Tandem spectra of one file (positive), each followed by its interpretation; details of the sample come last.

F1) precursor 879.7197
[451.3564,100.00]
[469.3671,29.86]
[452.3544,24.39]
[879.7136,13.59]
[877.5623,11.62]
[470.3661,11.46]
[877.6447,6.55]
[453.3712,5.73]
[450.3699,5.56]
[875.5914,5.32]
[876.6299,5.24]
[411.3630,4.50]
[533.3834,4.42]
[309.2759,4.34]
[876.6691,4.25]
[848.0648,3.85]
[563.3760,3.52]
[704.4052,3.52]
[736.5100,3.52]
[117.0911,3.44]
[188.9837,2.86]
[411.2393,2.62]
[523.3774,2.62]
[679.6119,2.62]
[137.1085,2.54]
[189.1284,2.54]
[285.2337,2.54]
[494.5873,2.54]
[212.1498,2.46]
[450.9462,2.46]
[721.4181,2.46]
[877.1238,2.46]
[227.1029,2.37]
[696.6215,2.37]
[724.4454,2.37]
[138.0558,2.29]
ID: Tentative composition C58H96NaO4+. RT 8.5 min.
Peaks:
  879.7136 C58H96NaO4+ (precursor)
  411.3630 C29H47O+
  309.2759 C18H38NaO2+

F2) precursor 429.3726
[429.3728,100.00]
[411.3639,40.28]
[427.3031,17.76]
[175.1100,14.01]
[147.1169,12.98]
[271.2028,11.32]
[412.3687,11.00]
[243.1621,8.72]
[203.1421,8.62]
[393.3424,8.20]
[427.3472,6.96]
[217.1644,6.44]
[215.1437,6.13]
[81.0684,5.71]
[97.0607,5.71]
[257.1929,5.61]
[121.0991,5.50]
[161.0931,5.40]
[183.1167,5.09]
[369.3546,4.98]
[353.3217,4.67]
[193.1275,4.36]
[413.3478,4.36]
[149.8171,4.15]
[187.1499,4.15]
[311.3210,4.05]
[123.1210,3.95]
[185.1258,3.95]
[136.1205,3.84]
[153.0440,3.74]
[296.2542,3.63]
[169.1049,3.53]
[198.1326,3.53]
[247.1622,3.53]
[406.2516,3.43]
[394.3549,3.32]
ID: Tentative composition C29H49O2+. RT 8.5 min.

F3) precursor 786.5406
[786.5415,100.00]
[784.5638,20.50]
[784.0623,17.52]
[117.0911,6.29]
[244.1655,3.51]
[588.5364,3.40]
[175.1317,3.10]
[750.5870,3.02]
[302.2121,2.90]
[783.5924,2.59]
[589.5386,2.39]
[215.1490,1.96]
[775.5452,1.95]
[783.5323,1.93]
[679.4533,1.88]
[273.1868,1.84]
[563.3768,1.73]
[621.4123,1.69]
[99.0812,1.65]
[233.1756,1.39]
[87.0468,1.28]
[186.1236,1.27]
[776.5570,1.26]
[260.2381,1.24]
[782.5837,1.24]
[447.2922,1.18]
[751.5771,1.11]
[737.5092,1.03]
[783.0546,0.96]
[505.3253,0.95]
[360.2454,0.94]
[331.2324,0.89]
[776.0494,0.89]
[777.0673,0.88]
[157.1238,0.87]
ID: Tentative composition C46H77NO7P+. A better scan would help confirm this. RT 8.5 min.

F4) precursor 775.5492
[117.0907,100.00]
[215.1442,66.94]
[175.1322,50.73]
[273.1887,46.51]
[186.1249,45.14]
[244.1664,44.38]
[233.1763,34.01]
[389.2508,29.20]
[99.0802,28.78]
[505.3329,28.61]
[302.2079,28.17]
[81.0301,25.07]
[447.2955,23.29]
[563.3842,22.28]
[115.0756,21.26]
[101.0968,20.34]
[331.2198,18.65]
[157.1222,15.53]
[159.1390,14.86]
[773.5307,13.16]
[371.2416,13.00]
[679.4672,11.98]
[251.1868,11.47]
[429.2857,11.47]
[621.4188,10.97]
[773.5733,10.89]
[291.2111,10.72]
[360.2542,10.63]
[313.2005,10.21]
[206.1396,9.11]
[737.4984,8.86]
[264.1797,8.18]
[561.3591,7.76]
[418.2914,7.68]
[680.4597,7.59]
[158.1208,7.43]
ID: Low-mass fragments fit 157.1222 C9H17O2+, 115.0756 C6H11O2+, 101.0968 C6H13O+. RT 8.6 min.

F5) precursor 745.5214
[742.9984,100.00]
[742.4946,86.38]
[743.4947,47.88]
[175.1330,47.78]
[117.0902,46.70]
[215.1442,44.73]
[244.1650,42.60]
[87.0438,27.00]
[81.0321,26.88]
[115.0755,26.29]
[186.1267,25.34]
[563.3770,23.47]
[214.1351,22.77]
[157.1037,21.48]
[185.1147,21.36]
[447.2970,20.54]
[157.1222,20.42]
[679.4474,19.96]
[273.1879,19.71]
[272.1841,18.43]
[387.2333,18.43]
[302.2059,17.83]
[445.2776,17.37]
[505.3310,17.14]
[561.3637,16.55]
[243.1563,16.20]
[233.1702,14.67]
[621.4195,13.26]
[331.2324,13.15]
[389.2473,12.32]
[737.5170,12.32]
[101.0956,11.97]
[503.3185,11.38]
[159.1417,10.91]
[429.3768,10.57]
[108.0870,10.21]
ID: Low-mass fragments fit 157.1222 C9H17O2+, 115.0755 C6H11O2+, 87.0438 C4H7O2+. RT 8.5 min.

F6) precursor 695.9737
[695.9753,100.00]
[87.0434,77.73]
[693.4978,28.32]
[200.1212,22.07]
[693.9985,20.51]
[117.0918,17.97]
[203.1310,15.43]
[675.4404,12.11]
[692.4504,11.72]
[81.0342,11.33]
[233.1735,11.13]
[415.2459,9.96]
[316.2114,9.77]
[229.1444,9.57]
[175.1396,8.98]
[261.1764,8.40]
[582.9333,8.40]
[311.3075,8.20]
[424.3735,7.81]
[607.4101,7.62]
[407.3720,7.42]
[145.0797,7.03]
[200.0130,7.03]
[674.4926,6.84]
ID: Low-mass fragments fit 117.0918 C6H13O2+, 87.0434 C4H7O2+, 81.0342 C5H5O+. RT 8.5 min.

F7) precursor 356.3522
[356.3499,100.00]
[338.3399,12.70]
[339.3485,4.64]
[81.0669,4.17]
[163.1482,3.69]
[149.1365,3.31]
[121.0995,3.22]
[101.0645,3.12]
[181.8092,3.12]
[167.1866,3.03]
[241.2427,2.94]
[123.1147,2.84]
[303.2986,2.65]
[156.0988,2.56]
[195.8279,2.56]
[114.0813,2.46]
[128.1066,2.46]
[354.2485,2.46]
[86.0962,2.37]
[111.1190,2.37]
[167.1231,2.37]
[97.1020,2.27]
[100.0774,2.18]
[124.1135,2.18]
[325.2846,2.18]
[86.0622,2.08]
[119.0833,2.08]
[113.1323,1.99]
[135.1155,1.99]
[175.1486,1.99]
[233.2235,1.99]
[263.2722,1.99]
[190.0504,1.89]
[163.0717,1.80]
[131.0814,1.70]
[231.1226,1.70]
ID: Composition C22H46NO2+; not identified further. RT 8.4 min.

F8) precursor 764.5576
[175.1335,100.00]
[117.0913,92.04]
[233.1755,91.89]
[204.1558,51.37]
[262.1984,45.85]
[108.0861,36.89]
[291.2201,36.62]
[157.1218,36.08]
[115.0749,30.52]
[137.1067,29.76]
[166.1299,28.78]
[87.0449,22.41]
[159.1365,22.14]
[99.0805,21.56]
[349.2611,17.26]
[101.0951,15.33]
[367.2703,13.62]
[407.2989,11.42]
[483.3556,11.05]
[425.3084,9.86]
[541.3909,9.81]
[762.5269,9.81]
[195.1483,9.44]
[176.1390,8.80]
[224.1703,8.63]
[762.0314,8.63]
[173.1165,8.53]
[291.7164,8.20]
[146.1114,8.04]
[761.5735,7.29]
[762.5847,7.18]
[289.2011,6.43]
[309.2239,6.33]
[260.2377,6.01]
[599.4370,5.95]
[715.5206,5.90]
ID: A weak lead: PC 36:4, C44H80NO8P, [M+H-H2O]+. A better scan would help confirm this. RT 8.6 min.
Peaks:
  349.2611 C21H35NO3+•
  291.2201 C18H29NO2+•
  260.2377 C18H30N+
  233.1755 C12H25O4+
  175.1335 C9H19O3+
  173.1165 C9H17O3+
  157.1218 C9H17O2+
  117.0913 C6H13O2+
  115.0749 C6H11O2+
  101.0951 C6H13O+
  99.0805 C6H11O+
  87.0449 C4H7O2+

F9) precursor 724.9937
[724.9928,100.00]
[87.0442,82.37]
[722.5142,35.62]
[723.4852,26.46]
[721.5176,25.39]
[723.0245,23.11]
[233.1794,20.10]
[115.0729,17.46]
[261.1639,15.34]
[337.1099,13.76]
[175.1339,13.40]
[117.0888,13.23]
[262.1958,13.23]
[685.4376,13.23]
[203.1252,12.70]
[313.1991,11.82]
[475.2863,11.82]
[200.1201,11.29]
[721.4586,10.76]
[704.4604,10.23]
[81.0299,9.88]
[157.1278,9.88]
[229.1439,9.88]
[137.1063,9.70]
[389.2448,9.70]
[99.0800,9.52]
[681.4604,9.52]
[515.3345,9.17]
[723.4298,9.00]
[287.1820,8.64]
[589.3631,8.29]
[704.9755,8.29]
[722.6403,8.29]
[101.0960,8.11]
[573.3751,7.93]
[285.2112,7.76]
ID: Low-mass fragments fit 137.1063 C8H13N2+, 87.0442 C4H7O2+. RT 8.6 min.

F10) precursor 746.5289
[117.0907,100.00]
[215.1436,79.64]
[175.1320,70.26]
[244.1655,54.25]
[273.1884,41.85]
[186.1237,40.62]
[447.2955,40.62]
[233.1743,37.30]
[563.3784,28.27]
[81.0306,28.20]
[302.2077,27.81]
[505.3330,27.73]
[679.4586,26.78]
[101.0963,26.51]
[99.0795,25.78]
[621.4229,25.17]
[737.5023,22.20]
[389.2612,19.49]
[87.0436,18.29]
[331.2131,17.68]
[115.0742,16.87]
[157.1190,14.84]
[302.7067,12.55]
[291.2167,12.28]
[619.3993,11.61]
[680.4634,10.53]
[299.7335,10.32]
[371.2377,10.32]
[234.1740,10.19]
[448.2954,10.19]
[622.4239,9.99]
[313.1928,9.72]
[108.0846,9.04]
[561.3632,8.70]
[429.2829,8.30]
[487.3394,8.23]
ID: Low-mass fragments fit 101.0963 C6H13O+, 87.0436 C4H7O2+. RT 8.4 min.

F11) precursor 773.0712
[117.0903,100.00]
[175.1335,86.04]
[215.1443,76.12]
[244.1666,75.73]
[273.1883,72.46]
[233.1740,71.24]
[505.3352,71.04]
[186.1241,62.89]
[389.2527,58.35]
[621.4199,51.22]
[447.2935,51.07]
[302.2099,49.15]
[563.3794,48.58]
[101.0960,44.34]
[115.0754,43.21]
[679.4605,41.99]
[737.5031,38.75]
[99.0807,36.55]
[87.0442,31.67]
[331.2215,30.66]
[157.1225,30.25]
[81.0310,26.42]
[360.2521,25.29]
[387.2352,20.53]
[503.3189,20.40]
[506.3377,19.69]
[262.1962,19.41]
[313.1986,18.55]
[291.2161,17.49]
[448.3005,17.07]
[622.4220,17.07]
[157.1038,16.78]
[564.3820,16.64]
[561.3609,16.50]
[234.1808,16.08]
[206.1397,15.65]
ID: Low-mass fragments fit 157.1225 C9H17O2+, 115.0754 C6H11O2+, 99.0807 C6H11O+, 87.0442 C4H7O2+. RT 8.6 min.

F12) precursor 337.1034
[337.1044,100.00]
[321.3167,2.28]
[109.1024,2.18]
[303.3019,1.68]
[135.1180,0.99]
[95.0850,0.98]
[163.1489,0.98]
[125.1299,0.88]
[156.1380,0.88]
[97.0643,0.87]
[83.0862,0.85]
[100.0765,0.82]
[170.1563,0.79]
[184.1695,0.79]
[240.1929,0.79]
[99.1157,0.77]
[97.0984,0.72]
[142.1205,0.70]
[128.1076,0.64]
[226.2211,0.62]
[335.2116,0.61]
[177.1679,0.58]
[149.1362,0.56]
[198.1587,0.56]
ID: Tentative composition C18H18NaO5+. A better scan would help confirm this. RT 8.4 min.

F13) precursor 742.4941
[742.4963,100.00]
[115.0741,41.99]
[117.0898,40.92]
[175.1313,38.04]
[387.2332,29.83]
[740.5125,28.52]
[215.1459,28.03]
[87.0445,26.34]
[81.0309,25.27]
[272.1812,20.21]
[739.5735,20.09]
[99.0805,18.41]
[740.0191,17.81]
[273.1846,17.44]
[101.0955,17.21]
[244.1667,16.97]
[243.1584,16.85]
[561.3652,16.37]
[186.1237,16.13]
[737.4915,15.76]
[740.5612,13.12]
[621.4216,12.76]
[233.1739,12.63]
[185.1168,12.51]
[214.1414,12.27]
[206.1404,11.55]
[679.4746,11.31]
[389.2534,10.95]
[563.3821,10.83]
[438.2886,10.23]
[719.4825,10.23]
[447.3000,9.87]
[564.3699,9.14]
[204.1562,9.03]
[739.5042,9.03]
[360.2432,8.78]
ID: Low-mass fragments fit 99.0805 C6H11O+, 87.0445 C4H7O2+. RT 8.5 min.

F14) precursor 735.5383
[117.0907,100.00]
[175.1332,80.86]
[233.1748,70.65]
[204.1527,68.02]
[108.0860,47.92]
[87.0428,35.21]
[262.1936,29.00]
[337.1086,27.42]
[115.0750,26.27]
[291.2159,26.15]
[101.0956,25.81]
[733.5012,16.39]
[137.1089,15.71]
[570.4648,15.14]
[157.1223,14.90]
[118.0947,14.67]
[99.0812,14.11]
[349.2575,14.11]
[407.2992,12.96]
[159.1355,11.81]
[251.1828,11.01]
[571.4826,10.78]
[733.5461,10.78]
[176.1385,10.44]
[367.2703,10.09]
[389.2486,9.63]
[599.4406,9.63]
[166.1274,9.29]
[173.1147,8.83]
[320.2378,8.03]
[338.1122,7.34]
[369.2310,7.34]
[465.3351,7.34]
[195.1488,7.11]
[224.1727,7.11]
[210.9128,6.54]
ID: Low-mass fragments fit 157.1223 C9H17O2+, 99.0812 C6H11O+. RT 8.5 min.

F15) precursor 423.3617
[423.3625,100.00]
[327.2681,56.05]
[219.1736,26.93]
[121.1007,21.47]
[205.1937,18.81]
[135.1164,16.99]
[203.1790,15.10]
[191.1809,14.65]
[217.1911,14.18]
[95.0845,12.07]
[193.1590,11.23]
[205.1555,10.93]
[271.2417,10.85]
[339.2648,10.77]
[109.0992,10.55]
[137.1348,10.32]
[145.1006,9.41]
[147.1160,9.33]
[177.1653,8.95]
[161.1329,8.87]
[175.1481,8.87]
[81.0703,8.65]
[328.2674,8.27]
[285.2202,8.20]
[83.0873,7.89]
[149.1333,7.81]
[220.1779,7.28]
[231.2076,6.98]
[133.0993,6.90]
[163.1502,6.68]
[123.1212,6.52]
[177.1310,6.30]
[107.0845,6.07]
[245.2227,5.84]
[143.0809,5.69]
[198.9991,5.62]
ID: Likely formula C30H46O ([M+H]+, ion C30H47O+). RT 8.4 min.
Peaks:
  423.3625 C30H47O+ (precursor)
  327.2681 C23H35O+
  285.2202 C20H29O+
  271.2417 C20H31+
  219.1736 C15H23O+
  205.1937 C15H25+
  203.1790 C15H23+
  193.1590 C13H21O+
  175.1481 C13H19+
  161.1329 C12H17+
  147.1160 C11H15+
  145.1006 C11H13+
  135.1164 C10H15+
  121.1007 C9H13+
  107.0845 C8H11+
  95.0845 C7H11+
  81.0703 C6H9+

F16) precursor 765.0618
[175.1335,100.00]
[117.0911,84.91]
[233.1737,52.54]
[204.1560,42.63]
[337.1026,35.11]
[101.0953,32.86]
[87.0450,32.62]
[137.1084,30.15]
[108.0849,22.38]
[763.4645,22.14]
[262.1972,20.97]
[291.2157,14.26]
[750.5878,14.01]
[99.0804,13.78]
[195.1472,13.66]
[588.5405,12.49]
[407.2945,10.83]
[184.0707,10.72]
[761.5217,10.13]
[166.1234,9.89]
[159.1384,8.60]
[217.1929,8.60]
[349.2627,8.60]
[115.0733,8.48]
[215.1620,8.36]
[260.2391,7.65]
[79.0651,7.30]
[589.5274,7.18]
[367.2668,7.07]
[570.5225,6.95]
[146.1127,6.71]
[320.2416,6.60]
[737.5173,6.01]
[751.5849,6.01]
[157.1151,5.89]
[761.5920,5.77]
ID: Low-mass fragments fit 166.1234 C10H16NO+, 159.1384 C9H19O2+, 117.0911 C6H13O2+, 99.0804 C6H11O+. RT 8.6 min.

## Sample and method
Sample origin: Homo sapiens
MS platform: maXis
Preparation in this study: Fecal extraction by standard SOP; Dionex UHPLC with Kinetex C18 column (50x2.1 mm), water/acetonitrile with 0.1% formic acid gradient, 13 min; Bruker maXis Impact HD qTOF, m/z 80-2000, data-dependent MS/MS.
Material: feces
Project: Danone fermentation study
Accession: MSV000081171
